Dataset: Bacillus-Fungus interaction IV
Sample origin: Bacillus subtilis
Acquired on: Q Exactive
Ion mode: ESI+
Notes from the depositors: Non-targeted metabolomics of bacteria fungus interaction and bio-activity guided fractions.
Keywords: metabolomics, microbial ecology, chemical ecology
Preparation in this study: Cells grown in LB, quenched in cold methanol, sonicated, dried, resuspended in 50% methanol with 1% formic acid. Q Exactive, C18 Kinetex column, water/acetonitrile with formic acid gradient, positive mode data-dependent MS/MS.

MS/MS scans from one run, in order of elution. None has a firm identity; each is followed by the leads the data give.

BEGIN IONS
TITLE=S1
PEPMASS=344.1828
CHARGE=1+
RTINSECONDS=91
84.0810 5 C5H10N+
86.0966 52 C5H12N+
88.0396 14 C3H6NO2+
116.0708 7 C5H10NO2+
125.0709 11 C6H9N2O+
129.1026 5 C6H13N2O+
132.1020 12 C6H14NO2+
167.0816 15 C8H11N2O2+
183.1498 6 C10H19N2O+
185.0923 100 C8H13N2O3+
196.0607 13 C9H10NO4+
200.1403 5 C9H18N3O2+
201.1423 4
213.0871 42 C9H13N2O4+
229.1551 79 C11H21N2O3+
231.0981 4
239.1393 19 C12H19N2O3+
267.1343 13 C13H19N2O4+ (C2H7NO2 lost)
285.1434 6 C13H21N2O5+ (C2H5NO lost)
309.1448 21 C15H21N2O5+ (H2O + NH3 lost)
326.1716 9 C15H24N3O5+ (H2O lost)
344.1843 31 C15H26N3O6+ (precursor)
END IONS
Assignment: [M+H]+ of C15H25N3O6; a weak lead is Asp-Pro-Ile, CCC(C)C(NC(=O)C1CCCN1C(=O)C(N)CC(=O)O)C(=O)O or something close to it. Estimated probability 0.52.
Possible structures for C15H25N3O6 [M+H]+ (probability): Asp-Pro-Ile, CCC(C)C(NC(=O)C1CCCN1C(=O)C(N)CC(=O)O)C(=O)O 0.34; Asp-Pro-Leu, CC(C)CC(NC(=O)C1CCCN1C(=O)C(N)CC(=O)O)C(=O)O 0.16; none of these 0.50

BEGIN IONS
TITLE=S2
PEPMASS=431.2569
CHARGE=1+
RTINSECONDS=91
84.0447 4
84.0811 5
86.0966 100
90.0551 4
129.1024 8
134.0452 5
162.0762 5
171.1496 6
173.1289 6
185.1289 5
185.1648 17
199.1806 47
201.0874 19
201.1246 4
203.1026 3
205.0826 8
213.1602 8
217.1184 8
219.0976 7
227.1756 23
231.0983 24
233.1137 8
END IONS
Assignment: Small ions: 173.1289 C8H17N2O2+, 171.1496 C9H19N2O+, 129.1024 C6H13N2O+, 86.0966 C5H12N+. Possible markers: 86.0966 (leucine or isoleucine immonium). Ranked ion formulas (unconfirmed): C21H39N2O5S+ 0.25.

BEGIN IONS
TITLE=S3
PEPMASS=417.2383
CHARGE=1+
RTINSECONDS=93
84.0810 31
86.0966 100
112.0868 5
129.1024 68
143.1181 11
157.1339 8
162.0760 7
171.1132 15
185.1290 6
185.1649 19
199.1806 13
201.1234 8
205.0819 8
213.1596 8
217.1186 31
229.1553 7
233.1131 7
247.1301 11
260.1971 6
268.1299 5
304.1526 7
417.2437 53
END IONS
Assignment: Ranked ion formulas (unconfirmed): C23H33N2O5+ 0.75. The first would be C23H32N2O5 as [M+H]+. Under C23H33N2O5+: peaks explained: 247.1301 C10H19N2O5+, 233.1131 C9H17N2O5+, 229.1553 C11H21N2O3+, 217.1186 C9H17N2O4+, 213.1596 C11H21N2O2+, 205.0819 C7H13N2O5+, 201.1234 C9H17N2O3+, 199.1806 C11H23N2O+, 185.1649 C10H21N2O+, 185.1290 C9H17N2O2+, 171.1132 C8H15N2O2+, 162.0760 C6H12NO4+, 157.1339 C8H17N2O+, 143.1181 C7H15N2O+, 129.1024 C6H13N2O+, 86.0966 C5H12N+, 84.0810 C5H10N+.

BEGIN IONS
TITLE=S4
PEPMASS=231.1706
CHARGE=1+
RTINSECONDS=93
84.0444 2
84.0810 14 C5H10N+
86.0966 86 C5H12N+
87.0999 1
120.0810 3
129.1023 11 C6H13N2O+
130.0869 1
132.1020 100 C6H14NO2+ (C5H9NO lost)
147.1130 2
185.1650 25 C10H21N2O+ (CH2O2 lost)
213.1601 4
231.1706 100 C11H23N2O3+ (precursor)
END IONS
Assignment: C11H23N2O3+; most likely C11H22N2O3 as [M+H]+. No structure assigned. Likely class: Carboxylic acids and derivatives. Estimated probability 0.99.
Possible structures for C11H22N2O3 [M+H]+ (probability): Valylleucine, CC(C)CC(NC(=O)C(N)C(C)C)C(=O)O 0.25; ValylIsoleucine, CCC(C)C(NC(=O)C(N)C(C)C)C(=O)O 0.11; Leucylvaline, CC(C)CC(N)C(=O)NC(C(=O)O)C(C)C 0.04; none of these 0.60

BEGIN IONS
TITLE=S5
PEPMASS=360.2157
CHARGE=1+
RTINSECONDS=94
84.0448 2
84.0809 3
85.0285 1
86.0966 100 C5H12N+
87.1001 1
102.0552 2
129.1023 2
144.0658 5 C6H10NO3+
145.0501 1
162.0762 11 C6H12NO4+
163.0755 1
171.1495 12 C9H19N2O+
180.1501 1
185.1655 1
199.1443 3
199.1806 40 C11H23N2O+
200.1841 2
208.1445 1
227.1757 15 C12H23N2O2+
247.1291 9 C10H19N2O5+
261.1454 2
279.1816 2
END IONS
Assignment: [M+H]+ of C16H29N3O6; a weak lead is Leu-Val-Glu, CC(C)CC(N)C(=O)NC(C(=O)NC(CCC(=O)O)C(=O)O)C(C)C or something close to it. Estimated probability 0.51.

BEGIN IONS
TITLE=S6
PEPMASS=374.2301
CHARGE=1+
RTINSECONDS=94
84.0446 2
84.0810 7 C5H10N+
86.0966 100 C5H12N+
110.0714 1
129.1023 10 C6H13N2O+
130.0498 3
147.1128 2
148.0607 8 C5H10NO4+
156.0772 1
199.1806 48 C11H23N2O+
204.0630 1
209.0916 1
211.1054 2
222.0427 1
227.1758 18 C12H23N2O2+
261.1443 10 C11H21N2O5+
351.0861 2
END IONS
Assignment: [M+H]+ of C17H31N3O6; a weak lead is Ile-Ile-Glu, CCC(C)C(N)C(=O)NC(C(=O)NC(CCC(=O)O)C(=O)O)C(C)CC or something close to it. Estimated probability 0.51.
Possible structures for C17H31N3O6 [M+H]+ (probability): Ile-Ile-Glu, CCC(C)C(N)C(=O)NC(C(=O)NC(CCC(=O)O)C(=O)O)C(C)CC 0.17; Leu-Leu-Glu, CC(C)CC(N)C(=O)NC(CC(C)C)C(=O)NC(CCC(=O)O)C(=O)O 0.10; Ile-Leu-Glu, CCC(C)C(N)C(=O)NC(CC(C)C)C(=O)NC(CCC(=O)O)C(=O)O 0.07; Leu-Ile-Glu, CCC(C)C(NC(=O)C(N)CC(C)C)C(=O)NC(CCC(=O)O)C(=O)O 0.05; none of these 0.61

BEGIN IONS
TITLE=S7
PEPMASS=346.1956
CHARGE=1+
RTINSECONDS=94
84.0446 8 C4H6NO+
84.0811 3
86.0966 100 C5H12N+
102.0550 18 C4H8NO2+
118.0864 8 C5H12NO2+
129.1021 4 C6H13N2O+
136.0757 3
144.0656 4 C6H10NO3+
157.1335 3
162.0763 9 C6H12NO4+
169.1335 6 C9H17N2O+
183.1130 25 C9H15N2O2+
185.1282 2
197.1286 5 C10H17N2O2+
199.1806 47 C11H23N2O+
201.1235 66 C9H17N2O3+
215.1387 4
227.1757 16 C12H23N2O2+
229.1186 84 C10H17N2O4+
233.1133 8 C9H17N2O5+
233.1496 4 C10H21N2O4+
247.1106 43
END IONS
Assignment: Best ion formula, uncertain: C15H28N3O6+. A better scan would help confirm this. Estimated probability 0.53.
Possible structures for C15H27N3O6 [M+H]+ (probability): Glu-Val-Val, CC(C)C(NC(=O)C(NC(=O)C(N)CCC(=O)O)C(C)C)C(=O)O 0.20; none of these 0.80

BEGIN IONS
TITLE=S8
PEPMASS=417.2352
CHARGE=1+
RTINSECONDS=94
84.0810 17 C5H10N+
86.0966 100 C5H12N+
129.1023 45 C6H13N2O+
143.1180 16 C7H15N2O+
157.1341 6 C8H17N2O+
171.1127 15 C8H15N2O2+
173.1288 5 C8H17N2O2+
185.1287 6 C9H17N2O2+
185.1650 26 C10H21N2O+
199.1077 4 C9H15N2O3+
199.1804 17 C11H23N2O+
201.1231 5 C9H17N2O3+
205.0825 7 C7H13N2O5+
213.1602 12 C11H21N2O2+
217.1187 24 C9H17N2O4+
225.1705 4 C11H21N4O+
226.1192 5 C10H16N3O3+
227.1757 7 C12H23N2O2+
229.1550 12 C11H21N2O3+
247.1294 17 C10H19N2O5+
268.1292 7 C12H18N3O4+
288.2026 5
END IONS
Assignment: C18H33N4O7+; most likely C18H32N4O7 as [M+H]+. No structure assigned. Estimated probability 0.76.

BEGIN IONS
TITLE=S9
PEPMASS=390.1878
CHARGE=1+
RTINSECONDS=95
84.0446 67 C4H6NO+
84.0810 4 C5H10N+
86.0966 82 C5H12N+
87.0999 3
102.0551 32 C4H8NO2+
110.0711 6 C5H8N3+
129.0659 13 C5H9N2O2+
129.1024 6 C6H13N2O+
130.0504 6 C5H8NO3+
132.1021 100 C6H14NO2+
167.0817 16 C8H11N2O2+
168.0658 5 C8H10NO3+
186.0758 3
195.0767 32 C9H11N2O3+
197.1290 13 C10H17N2O2+
213.0873 25 C9H13N2O4+
231.0981 30 C9H15N2O5+
241.0822 38 C10H13N2O5+
243.1343 19 C11H19N2O4+
259.0930 14 C10H15N2O6+
354.1680 3
372.1782 3
END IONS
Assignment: [M+H]+ of C16H27N3O8; a weak lead is Glu-Glu-Leu, CC(C)CC(NC(=O)C(CCC(=O)O)NC(=O)C(N)CCC(=O)O)C(=O)O or something close to it. Likely class: Polypeptides. Estimated probability 0.52.
Possible structures for C16H27N3O8 [M+H]+ (probability): Glu-Glu-Leu, CC(C)CC(NC(=O)C(CCC(=O)O)NC(=O)C(N)CCC(=O)O)C(=O)O 0.34; Glu-Glu-Ile, CCC(C)C(NC(=O)C(CCC(=O)O)NC(=O)C(N)CCC(=O)O)C(=O)O 0.10; none of these 0.56

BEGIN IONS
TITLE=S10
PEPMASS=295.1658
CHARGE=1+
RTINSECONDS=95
84.0446 15 C4H6NO+
84.0810 2
86.0966 100 C5H12N+
102.0551 3
120.0809 44 C8H10N+
129.1023 4
136.0758 7 C8H10NO+
159.0766 2
165.0548 6 C9H9O3+
166.0865 35 C9H12NO2+
182.0813 14 C9H12NO3+
186.0913 4
231.1131 22 C13H15N2O2+ (C2H8O2 lost)
249.1603 1
259.1083 2
277.1185 15
295.1633 4 C15H23N2O4+ (precursor)
END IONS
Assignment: [M+H]+ of C15H22N2O4; a weak lead is H-Leu-Tyr-OH, CC(C)CC(N)C(=O)NC(Cc1ccc(O)cc1)C(=O)O or something close to it. Likely class: Carboxylic acids and derivatives. Estimated probability 0.56.
Possible structures for C15H22N2O4 [M+H]+ (probability): H-Leu-Tyr-OH, CC(C)CC(N)C(=O)NC(Cc1ccc(O)cc1)C(=O)O 0.56; Ile-Tyr, CCC(C)C(N)C(=O)NC(Cc1ccc(O)cc1)C(=O)O 0.11; none of these 0.33

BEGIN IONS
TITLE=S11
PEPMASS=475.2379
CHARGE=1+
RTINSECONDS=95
84.0446 5 C4H6NO+
84.0810 3
86.0966 100 C5H12N+
102.0550 5 C4H8NO2+
129.1025 6 C6H13N2O+
138.0915 2
147.0764 3
148.0602 3
156.1019 3
183.1131 19 C9H15N2O2+
186.1236 3
187.1082 3
199.1808 5 C11H23N2O+
201.1235 36 C9H17N2O3+
211.1081 5 C10H15N2O3+
215.1031 3
215.1394 3
229.1184 18 C10H17N2O4+
243.1339 3
247.1293 28 C10H19N2O5+
249.1086 5 C9H17N2O6+
324.1912 5 C16H26N3O4+
END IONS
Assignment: C20H35N4O9+; most likely C20H34N4O9 as [M+H]+. No structure assigned. A better scan would help confirm this. Estimated probability 0.79.

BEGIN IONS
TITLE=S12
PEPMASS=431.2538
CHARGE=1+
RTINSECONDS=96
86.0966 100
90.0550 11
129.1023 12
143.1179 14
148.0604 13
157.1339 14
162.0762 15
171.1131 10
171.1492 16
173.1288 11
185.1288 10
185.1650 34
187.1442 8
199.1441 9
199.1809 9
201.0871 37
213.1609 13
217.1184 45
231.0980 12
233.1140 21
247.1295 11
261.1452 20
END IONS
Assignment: Small ions: 173.1288 C8H17N2O2+, 171.1131 C8H15N2O2+, 157.1339 C8H17N2O+, 90.0550 C3H8NO2+, 86.0966 C5H12N+. Possible markers: 86.0966 (leucine or isoleucine immonium). Ranked ion formulas (unconfirmed): C24H35N2O5+ 0.42.

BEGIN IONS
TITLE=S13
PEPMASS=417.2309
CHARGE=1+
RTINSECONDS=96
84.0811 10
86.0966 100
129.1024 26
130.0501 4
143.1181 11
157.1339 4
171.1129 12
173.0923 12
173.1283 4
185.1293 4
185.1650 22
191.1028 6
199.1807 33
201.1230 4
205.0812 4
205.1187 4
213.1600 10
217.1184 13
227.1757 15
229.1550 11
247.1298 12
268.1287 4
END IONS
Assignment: Small ions: 173.0923 C7H13N2O3+, 143.1181 C7H15N2O+, 129.1024 C6H13N2O+, 86.0966 C5H12N+, 84.0811 C5H10N+. Possible markers: 86.0966 (leucine or isoleucine immonium).

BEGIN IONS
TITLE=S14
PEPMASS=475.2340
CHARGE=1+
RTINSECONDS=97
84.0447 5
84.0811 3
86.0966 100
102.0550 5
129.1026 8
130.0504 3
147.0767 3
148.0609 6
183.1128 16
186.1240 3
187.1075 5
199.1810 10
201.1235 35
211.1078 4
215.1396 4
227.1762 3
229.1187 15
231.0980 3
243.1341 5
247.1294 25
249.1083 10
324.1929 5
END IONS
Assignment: Small ions: 129.1026 C6H13N2O+, 102.0550 C4H8NO2+, 86.0966 C5H12N+. Possible markers: 86.0966 (leucine or isoleucine immonium).

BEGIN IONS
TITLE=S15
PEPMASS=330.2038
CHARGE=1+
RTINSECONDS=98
84.0446 6 C4H6NO+
84.0809 8 C5H10N+
86.0966 24 C5H12N+
101.0711 4 C4H9N2O+
102.0550 3
116.0708 25 C5H10NO2+
127.0868 5 C6H11N2O+
129.1022 7 C6H13N2O+
132.1018 5 C6H14NO2+
142.1231 2
153.1026 8 C8H13N2O+
155.0819 6 C7H11N2O2+
171.1130 38 C8H15N2O2+
181.0971 3
183.1493 3
187.1444 31 C9H19N2O2+
199.0709 2
199.1078 27 C9H15N2O3+
215.1402 6 C10H19N2O3+
229.1550 100 C11H21N2O3+
312.1892 5
330.2032 35 C15H28N3O5+ (precursor)
END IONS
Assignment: [M+H]+ of C15H27N3O5; a weak lead is Thr-Pro-Ile, CCC(C)C(NC(=O)C1CCCN1C(=O)C(N)C(C)O)C(=O)O or something close to it. Estimated probability 0.52.
Possible structures for C15H27N3O5 [M+H]+ (probability): Thr-Pro-Ile, CCC(C)C(NC(=O)C1CCCN1C(=O)C(N)C(C)O)C(=O)O 0.42; Thr-Pro-Leu, CC(C)CC(NC(=O)C1CCCN1C(=O)C(N)C(C)O)C(=O)O 0.17; none of these 0.41

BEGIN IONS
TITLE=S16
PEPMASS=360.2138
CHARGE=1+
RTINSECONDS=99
84.0445 11 C4H6NO+
84.0810 7 C5H10N+
86.0966 100 C5H12N+
87.1000 4
102.0550 8 C4H8NO2+
110.0715 4
116.0709 5 C5H10NO2+
129.1020 7 C6H13N2O+
143.1181 4
144.0658 35 C6H10NO3+
162.0763 80 C6H12NO4+
163.0754 5 C10H11O2+
171.1493 81 C9H19N2O+
180.1495 3
199.1441 22 C10H19N2O2+
199.1806 43 C11H23N2O+
208.1448 5 C11H18N3O+
227.1754 16 C12H23N2O2+
247.1279 8 C10H19N2O5+
251.1873 5
261.1451 14 C11H21N2O5+ (C5H9NO lost)
279.1832 8
END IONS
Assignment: [M+H]+ of C16H29N3O6; a weak lead is Leu-Val-Glu, CC(C)CC(N)C(=O)NC(C(=O)NC(CCC(=O)O)C(=O)O)C(C)C or something close to it. Estimated probability 0.51.

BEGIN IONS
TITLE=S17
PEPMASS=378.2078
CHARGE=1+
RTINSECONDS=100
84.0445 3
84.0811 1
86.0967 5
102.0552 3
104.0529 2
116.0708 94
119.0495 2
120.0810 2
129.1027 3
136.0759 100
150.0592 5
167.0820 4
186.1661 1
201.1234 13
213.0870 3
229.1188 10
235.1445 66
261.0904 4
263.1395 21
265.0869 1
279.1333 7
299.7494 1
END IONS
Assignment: Small ions: 136.0759 C8H10NO+, 116.0708 C5H10NO2+, 86.0967 C5H12N+. Possible markers: 136.0759 (tyrosine immonium).

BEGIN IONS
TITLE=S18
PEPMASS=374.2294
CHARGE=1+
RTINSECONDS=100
84.0446 2
84.0810 2
86.0966 100 C5H12N+
129.1024 3
130.0499 3
148.0606 10 C5H10NO4+
199.1807 57 C11H23N2O+
227.1757 21 C12H23N2O2+
261.1448 11 C11H21N2O5+
374.2332 1 C17H32N3O6+ (precursor)
END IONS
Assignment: [M+H]+ of C17H31N3O6; a weak lead is Ile-Ile-Glu, CCC(C)C(N)C(=O)NC(C(=O)NC(CCC(=O)O)C(=O)O)C(C)CC or something close to it. Estimated probability 0.51.
Possible structures for C17H31N3O6 [M+H]+ (probability): Ile-Ile-Glu, CCC(C)C(N)C(=O)NC(C(=O)NC(CCC(=O)O)C(=O)O)C(C)CC 0.17; Leu-Leu-Glu, CC(C)CC(N)C(=O)NC(CC(C)C)C(=O)NC(CCC(=O)O)C(=O)O 0.10; Ile-Leu-Glu, CCC(C)C(N)C(=O)NC(CC(C)C)C(=O)NC(CCC(=O)O)C(=O)O 0.07; Leu-Ile-Glu, CCC(C)C(NC(=O)C(N)CC(C)C)C(=O)NC(CCC(=O)O)C(=O)O 0.05; none of these 0.61

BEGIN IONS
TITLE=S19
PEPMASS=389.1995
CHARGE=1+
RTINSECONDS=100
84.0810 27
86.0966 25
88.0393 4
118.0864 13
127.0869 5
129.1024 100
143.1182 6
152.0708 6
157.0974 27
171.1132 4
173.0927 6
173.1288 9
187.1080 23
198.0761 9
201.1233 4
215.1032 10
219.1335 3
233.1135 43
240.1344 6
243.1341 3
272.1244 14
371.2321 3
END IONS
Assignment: Small ions: 173.1288 C8H17N2O2+, 157.0974 C7H13N2O2+, 152.0708 C8H10NO2+, 143.1182 C7H15N2O+, 129.1024 C6H13N2O+, 127.0869 C6H11N2O+, 118.0864 C5H12NO2+, 86.0966 C5H12N+, 84.0810 C5H10N+. Possible markers: 86.0966 (leucine or isoleucine immonium), 84.0810 (lysine or pipecolate immonium).

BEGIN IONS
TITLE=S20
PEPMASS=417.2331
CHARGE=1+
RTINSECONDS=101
84.0810 25 C5H10N+
86.0966 100 C5H12N+
129.1024 62 C6H13N2O+
143.1181 4
148.0607 5 C5H10NO4+
171.1137 5 C8H15N2O2+
173.0924 20 C7H13N2O3+
185.1286 3
185.1647 6 C10H21N2O+
199.1807 39 C11H23N2O+
213.1602 4
215.1391 4 C10H19N2O3+
226.1192 6 C10H16N3O3+
227.1756 14 C12H23N2O2+
229.1552 9 C11H21N2O3+
233.1132 3
247.1302 4 C10H19N2O5+
260.1977 6 C12H26N3O3+
261.1448 6 C11H21N2O5+
268.1291 6 C12H18N3O4+
304.1512 4
399.2248 4
END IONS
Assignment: C18H33N4O7+; most likely C18H32N4O7 as [M+H]+. No structure assigned. Estimated probability 0.77.

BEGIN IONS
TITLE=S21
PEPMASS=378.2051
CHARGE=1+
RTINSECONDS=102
84.0809 3
86.0966 3
91.0543 1
102.0556 1
116.0708 98 C5H10NO2+
119.0495 2
120.0810 6 C8H10N+
129.1019 1
136.0759 100 C8H10NO+
169.1333 2
190.1222 1
201.1239 1
217.1344 2
229.1182 1
231.0977 9 C9H15N2O5+
235.1445 69 C13H19N2O2+
263.1400 20 C14H19N2O3+
279.1350 5 C14H19N2O4+ (C5H9NO lost)
END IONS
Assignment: [M+H]+ of C19H27N3O5; a weak lead is Tyr-Val-Pro, CC(C)C(NC(=O)C(N)Cc1ccc(O)cc1)C(=O)N1CCCC1C(=O)O or something close to it. Likely class: Carboxylic acids and derivatives. Estimated probability 0.52.
Possible structures for C19H27N3O5 [M+H]+ (probability): Val-Tyr-Pro, CC(C)C(N)C(=O)NC(Cc1ccc(O)cc1)C(=O)N1CCCC1C(=O)O 0.27; Tyr-Val-Pro, CC(C)C(NC(=O)C(N)Cc1ccc(O)cc1)C(=O)N1CCCC1C(=O)O 0.20; none of these 0.53

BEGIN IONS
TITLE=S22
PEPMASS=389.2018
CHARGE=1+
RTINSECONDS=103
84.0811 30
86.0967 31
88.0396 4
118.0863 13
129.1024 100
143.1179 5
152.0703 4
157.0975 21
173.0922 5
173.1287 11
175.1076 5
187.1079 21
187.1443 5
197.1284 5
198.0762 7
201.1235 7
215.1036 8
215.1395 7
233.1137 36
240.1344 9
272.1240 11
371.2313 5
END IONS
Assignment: Small ions: 157.0975 C7H13N2O2+, 129.1024 C6H13N2O+, 118.0863 C5H12NO2+, 86.0967 C5H12N+, 84.0811 C5H10N+. Possible markers: 86.0967 (leucine or isoleucine immonium), 84.0811 (lysine or pipecolate immonium). Ranked ion formulas (unconfirmed): C16H29N4O7+ 0.12.
